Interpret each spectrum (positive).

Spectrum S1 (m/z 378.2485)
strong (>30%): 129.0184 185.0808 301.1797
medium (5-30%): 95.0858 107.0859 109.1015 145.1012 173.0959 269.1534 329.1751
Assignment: [M+NH4]+ of C18H32O7; a weak lead is Tributyl citrate, CCCCOC(=O)CC(O)(CC(=O)OCCCC)C(=O)OCCCC or something close to it. Retention 10.5 min.
Fragment ions: 185.0808 = C9H13O4+; 173.0959 = C12H13O+; 145.1012 = C11H13+; 129.0184 = C5H5O4+; 109.1015 = C8H13+; 107.0859 = C8H11+; 95.0858 = C7H11+

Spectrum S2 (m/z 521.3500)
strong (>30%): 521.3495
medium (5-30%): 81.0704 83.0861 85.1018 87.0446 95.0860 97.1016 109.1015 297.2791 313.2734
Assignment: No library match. No confident formula. By mass alone: 109.1015 C8H13+, 97.1016 C7H13+, 95.0860 C7H11+, 87.0446 C4H7O2+, 85.1018 C6H13+, 83.0861 C6H11+, 81.0704 C6H9+. Retention 10.5 min.

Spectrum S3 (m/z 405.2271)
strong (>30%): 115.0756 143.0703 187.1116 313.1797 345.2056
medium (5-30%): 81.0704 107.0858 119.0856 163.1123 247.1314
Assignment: Likely formula C23H32O6 ([M+H]+, ion C23H33O6+). Retention 10.5 min.
Fragment ions: 313.1797 = C20H25O3+; 187.1116 = C13H15O+; 163.1123 = C11H15O+; 143.0703 = C7H11O3+; 119.0856 = C9H11+; 115.0756 = C6H11O2+; 107.0858 = C8H11+; 81.0704 = C6H9+

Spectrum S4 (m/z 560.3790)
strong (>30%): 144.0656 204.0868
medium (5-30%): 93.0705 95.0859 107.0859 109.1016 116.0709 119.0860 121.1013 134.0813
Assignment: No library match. Formula candidates: C29H54NO9+ 0.82. Under C29H54NO9+: peaks explained: 204.0868 C8H14NO5+, 121.1013 C9H13+, 119.0860 C9H11+, 109.1016 C8H13+, 107.0859 C8H11+, 95.0859 C7H11+, 93.0705 C7H9+. Retention 10.6 min.

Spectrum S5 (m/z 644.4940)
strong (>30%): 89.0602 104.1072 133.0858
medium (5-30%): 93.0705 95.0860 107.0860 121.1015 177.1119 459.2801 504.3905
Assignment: Ion formula probably C32H70NO11+. Retention 10.6 min.
Fragment ions: 459.2801 = C20H43O11+; 177.1119 = C8H17O4+; 133.0858 = C6H13O3+; 121.1015 = C9H13+; 107.0860 = C8H11+; 95.0860 = C7H11+; 93.0705 = C7H9+; 89.0602 = C4H9O2+

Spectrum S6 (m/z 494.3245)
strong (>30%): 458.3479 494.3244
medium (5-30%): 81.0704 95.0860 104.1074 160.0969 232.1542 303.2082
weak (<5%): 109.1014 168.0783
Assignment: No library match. No confident formula. By mass alone: 160.0969 C7H14NO3+, 104.1074 C5H14NO+, 95.0860 C7H11+, 81.0704 C6H9+. Retention 10.6 min.

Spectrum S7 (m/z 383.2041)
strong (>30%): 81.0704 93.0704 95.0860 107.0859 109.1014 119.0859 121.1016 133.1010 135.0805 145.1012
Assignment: [M+Na]+ of C18H32O7; a weak lead is Tributyl citrate, CCCCOC(=O)CC(O)(CC(=O)OCCCC)C(=O)OCCCC or something close to it. This ion alone may not settle the call. Retention 10.5 min.
Fragment ions: 145.1012 = C11H13+; 135.0805 = C9H11O+; 133.1010 = C10H13+; 121.1016 = C9H13+; 119.0859 = C9H11+; 109.1014 = C8H13+; 107.0859 = C8H11+; 95.0860 = C7H11+; 93.0704 = C7H9+; 81.0704 = C6H9+

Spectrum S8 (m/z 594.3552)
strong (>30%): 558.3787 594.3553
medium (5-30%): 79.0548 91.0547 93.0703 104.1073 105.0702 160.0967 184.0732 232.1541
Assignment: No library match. No confident formula. By mass alone: 105.0702 C8H9+, 104.1073 C5H14NO+, 93.0703 C7H9+, 91.0547 C7H7+, 79.0548 C6H7+. Retention 10.5 min.

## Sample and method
Source given for the study: environmental samples
Acquired on: Q Exactive
Extract: solid-phase extraction, PPL cartridge
Material: seawater dissolved organic matter
Setting: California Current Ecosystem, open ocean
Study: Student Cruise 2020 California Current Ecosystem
Tags: DOM, Ocean, CCE
